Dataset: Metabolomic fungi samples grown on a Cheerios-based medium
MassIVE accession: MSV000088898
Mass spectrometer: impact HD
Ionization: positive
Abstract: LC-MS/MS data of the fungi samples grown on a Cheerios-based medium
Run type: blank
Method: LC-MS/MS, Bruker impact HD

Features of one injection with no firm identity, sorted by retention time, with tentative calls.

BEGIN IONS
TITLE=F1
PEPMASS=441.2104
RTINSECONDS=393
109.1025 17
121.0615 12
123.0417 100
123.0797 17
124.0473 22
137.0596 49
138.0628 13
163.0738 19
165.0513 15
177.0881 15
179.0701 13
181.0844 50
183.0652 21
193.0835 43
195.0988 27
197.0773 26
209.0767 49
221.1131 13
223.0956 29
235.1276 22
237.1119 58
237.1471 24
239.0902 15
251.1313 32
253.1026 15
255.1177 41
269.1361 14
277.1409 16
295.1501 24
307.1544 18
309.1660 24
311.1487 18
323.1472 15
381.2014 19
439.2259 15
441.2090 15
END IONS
C20H34NaO9+; most likely C20H34O9 as [M+Na]+. No structure assigned. This scan alone may not settle the call. (p = 0.80).
Peak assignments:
  121.0615: C6H10NaO+
  123.0797: C8H11O+
  137.0596: C8H9O2+
  165.0513: C7H10NaO3+
  177.0881: C9H14NaO2+
  179.0701: C10H11O3+
  183.0652: C9H11O4+
  193.0835: C9H14NaO3+
  195.0988: C9H16NaO3+
  197.0773: C8H14NaO4+
  223.0956: C12H15O4+
  237.1119: C13H17O4+
  239.0902: C12H15O5+
  269.1361: C12H22NaO5+
  277.1409: C14H22NaO4+
  295.1501: C14H24NaO5+
  307.1544: C17H23O5+
  309.1660: C15H26NaO5+
  311.1487: C16H23O6+
  441.2090: C20H34NaO9+ (precursor)

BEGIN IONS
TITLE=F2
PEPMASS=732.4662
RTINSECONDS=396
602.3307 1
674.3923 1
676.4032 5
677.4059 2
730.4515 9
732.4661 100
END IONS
Precursor loses C4H8 to 676.4032. Ranked ion formulas (unconfirmed): C34H71NO13P+ (74% of fragment height); C39H67NNaO10+ (74% of fragment height).

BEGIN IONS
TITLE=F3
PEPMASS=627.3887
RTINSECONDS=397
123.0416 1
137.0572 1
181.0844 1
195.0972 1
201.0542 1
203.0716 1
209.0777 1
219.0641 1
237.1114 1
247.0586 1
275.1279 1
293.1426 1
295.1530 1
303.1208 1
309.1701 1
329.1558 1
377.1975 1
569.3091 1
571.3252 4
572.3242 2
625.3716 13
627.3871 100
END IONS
Ion formula probably C35H56NaO8+. This scan alone may not settle the call.

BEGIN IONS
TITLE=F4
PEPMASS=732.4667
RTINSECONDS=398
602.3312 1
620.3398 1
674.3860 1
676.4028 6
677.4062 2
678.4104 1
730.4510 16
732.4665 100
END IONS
Precursor loses C4H8 to 676.4028. Ranked ion formulas (unconfirmed): C39H67NNaO10+ (87% of fragment height).

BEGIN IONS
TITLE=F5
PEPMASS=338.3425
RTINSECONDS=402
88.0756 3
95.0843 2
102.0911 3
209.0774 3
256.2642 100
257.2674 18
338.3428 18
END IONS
Ion formula C22H44NO+; adduct and structure open.

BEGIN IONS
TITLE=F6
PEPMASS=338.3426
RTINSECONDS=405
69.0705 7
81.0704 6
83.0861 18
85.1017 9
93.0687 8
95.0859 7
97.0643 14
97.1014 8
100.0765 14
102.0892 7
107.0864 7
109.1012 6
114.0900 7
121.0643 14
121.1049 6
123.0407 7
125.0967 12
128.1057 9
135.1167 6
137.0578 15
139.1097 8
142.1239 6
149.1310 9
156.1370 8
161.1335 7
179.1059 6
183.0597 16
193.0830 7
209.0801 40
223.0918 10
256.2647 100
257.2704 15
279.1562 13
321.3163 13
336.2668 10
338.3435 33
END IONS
Ion formula C22H44NO+; adduct and structure open. This scan alone may not settle the call.

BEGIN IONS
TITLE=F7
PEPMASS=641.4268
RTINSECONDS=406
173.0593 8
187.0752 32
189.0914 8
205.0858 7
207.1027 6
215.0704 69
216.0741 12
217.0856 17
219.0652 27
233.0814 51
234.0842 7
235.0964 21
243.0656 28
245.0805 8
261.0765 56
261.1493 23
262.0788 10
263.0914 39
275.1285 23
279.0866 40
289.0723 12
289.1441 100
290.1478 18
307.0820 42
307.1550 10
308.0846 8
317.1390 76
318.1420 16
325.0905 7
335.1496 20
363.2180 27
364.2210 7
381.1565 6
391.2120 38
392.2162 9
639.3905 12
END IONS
Ion formula probably C35H61O10+. Another ion of the same compound would help confirm this. (p = 0.68).
Peak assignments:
  173.0593: C11H9O2+
  187.0752: C12H11O2+
  189.0914: C12H13O2+
  205.0858: C12H13O3+
  215.0704: C13H11O3+
  217.0856: C13H13O3+
  219.0652: C12H11O4+
  233.0814: C13H13O4+
  235.0964: C13H15O4+
  243.0656: C14H11O4+
  245.0805: C14H13O4+
  263.0914: C14H15O5+
  279.0866: C14H15O6+
  289.1441: C17H21O4+
  317.1390: C18H21O5+
  325.0905: C15H17O8+
  335.1496: C18H23O6+

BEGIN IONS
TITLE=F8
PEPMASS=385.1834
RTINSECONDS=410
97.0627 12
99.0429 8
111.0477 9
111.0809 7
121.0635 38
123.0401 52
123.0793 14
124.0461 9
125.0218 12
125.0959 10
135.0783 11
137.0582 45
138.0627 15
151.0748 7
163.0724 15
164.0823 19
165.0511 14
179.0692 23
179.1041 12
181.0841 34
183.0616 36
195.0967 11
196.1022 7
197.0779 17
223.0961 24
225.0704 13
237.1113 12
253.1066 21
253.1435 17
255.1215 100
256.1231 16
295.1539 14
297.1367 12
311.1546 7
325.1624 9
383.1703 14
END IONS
By mass alone: 125.0959 C8H13O+, 111.0809 C7H11O+.

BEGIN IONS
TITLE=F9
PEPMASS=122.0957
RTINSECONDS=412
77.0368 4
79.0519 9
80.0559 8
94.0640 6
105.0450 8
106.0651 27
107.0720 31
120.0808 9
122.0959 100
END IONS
Precursor loses C2H4 to 94.0640, C2H7N to 77.0368. By mass alone: 120.0808 C8H10N+, 106.0651 C7H8N+.

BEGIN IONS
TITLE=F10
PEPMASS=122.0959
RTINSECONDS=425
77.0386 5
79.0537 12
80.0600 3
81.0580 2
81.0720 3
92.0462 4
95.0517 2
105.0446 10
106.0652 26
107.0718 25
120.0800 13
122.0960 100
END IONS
C8H12N+; most likely C8H11N as [M+H]+. No structure assigned. (p = 0.89).
Peak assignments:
  77.0386: C6H5+ loss of C2H7N
  79.0537: C6H7+ loss of C2H5N
  106.0652: C7H8N+ loss of CH4
  107.0718: C7H9N+•
  122.0960: C8H12N+ (precursor)
Possible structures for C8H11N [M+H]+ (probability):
  2,4,6-Trimethylpyridine, Cc1cc(C)nc(C)c1: 21%
  3,5-Xylidine, Cc1cc(C)cc(N)c1: 4%
  2,3-Xylidine, Cc1cccc(N)c1C: 3%
  2,4-Dimethylaniline, Cc1ccc(N)c(C)c1: 3%
  other: 69%

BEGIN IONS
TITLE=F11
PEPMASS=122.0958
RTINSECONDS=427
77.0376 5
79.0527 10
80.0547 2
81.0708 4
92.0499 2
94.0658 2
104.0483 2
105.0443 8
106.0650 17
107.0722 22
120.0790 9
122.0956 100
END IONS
Precursor loses C2H7N to 77.0376. By mass alone: 106.0650 C7H8N+, 92.0499 C6H6N+.

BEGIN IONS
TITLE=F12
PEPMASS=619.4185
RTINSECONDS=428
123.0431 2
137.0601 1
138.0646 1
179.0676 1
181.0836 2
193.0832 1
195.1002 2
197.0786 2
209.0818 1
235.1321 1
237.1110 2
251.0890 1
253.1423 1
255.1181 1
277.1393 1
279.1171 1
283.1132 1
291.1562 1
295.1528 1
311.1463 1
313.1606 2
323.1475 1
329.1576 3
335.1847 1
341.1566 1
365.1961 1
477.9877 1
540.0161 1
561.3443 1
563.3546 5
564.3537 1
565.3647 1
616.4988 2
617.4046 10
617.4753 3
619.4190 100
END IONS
Precursor loses C4H8 to 563.3546. By mass alone: 137.0601 C8H9O2+.

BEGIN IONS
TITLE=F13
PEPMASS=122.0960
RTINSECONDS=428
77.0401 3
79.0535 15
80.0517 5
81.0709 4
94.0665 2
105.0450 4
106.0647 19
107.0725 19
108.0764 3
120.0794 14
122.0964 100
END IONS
Ion formula probably C8H12N+. This scan alone may not settle the call. (p = 0.62).
Peak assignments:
  79.0535: C6H7+ loss of C2H5N
  106.0647: C7H8N+ loss of CH4
  107.0725: C7H9N+•
  122.0964: C8H12N+ (precursor)
Possible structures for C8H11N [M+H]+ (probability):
  2,4,6-Trimethylpyridine, Cc1cc(C)nc(C)c1: 21%
  other: 79%

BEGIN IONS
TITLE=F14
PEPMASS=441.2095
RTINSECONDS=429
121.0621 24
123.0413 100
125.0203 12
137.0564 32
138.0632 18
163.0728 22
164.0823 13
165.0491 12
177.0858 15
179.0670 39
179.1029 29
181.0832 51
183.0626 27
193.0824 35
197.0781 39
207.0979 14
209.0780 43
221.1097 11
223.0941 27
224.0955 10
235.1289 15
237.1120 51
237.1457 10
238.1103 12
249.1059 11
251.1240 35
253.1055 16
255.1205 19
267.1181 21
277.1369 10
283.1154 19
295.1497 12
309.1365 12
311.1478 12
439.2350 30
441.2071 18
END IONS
C20H34NaO9+; most likely C20H34O9 as [M+Na]+. No structure assigned. This scan alone may not settle the call. (p = 0.81).
Peak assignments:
  121.0621: C6H10NaO+
  125.0203: C4H6NaO3+
  137.0564: C6H10NaO2+
  163.0728: C8H12NaO2+
  164.0823: C10H12O2+•
  179.0670: C8H12NaO3+
  181.0832: C8H14NaO3+
  183.0626: C7H12NaO4+
  193.0824: C9H14NaO3+
  197.0781: C8H14NaO4+
  207.0979: C10H16NaO3+
  223.0941: C10H16NaO4+
  237.1120: C13H17O4+
  237.1457: C12H22NaO3+
  255.1205: C11H20NaO5+
  283.1154: C12H20NaO6+
  311.1478: C16H23O6+
  441.2071: C20H34NaO9+ (precursor)

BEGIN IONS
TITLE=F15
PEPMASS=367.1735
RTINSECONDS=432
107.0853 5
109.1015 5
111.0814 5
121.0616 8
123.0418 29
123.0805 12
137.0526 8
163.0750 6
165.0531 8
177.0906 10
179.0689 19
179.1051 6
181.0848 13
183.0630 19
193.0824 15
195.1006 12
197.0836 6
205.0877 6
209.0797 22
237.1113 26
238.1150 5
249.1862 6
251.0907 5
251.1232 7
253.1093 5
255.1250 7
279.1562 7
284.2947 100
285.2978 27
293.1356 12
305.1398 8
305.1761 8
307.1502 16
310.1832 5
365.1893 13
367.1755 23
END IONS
Ion formula probably C19H27O7+. This scan alone may not settle the call. Much of the strong signal is not assigned to this ion.

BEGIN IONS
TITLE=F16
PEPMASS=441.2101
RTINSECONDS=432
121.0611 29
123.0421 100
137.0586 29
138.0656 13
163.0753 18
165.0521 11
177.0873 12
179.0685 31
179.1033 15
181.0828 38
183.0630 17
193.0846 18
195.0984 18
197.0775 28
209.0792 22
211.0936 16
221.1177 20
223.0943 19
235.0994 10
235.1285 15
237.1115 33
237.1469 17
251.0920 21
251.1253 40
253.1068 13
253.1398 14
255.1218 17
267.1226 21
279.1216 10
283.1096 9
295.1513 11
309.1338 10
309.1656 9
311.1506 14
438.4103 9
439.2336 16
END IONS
C20H34NaO9+; most likely C20H34O9 as [M+Na]+. No structure assigned. This scan alone may not settle the call. (p = 0.81).
Peak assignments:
  137.0586: C8H9O2+
  163.0753: C10H11O2+
  165.0521: C7H10NaO3+
  179.0685: C8H12NaO3+
  179.1033: C9H16NaO2+
  181.0828: C8H14NaO3+
  183.0630: C7H12NaO4+
  195.0984: C9H16NaO3+
  197.0775: C8H14NaO4+
  211.0936: C9H16NaO4+
  221.1177: C13H17O3+
  223.0943: C10H16NaO4+
  237.1115: C13H17O4+
  251.1253: C12H20NaO4+
  253.1068: C13H17O5+
  253.1398: C12H22NaO4+
  255.1218: C13H19O5+
  267.1226: C14H19O5+
  295.1513: C14H24NaO5+
  309.1656: C15H26NaO5+
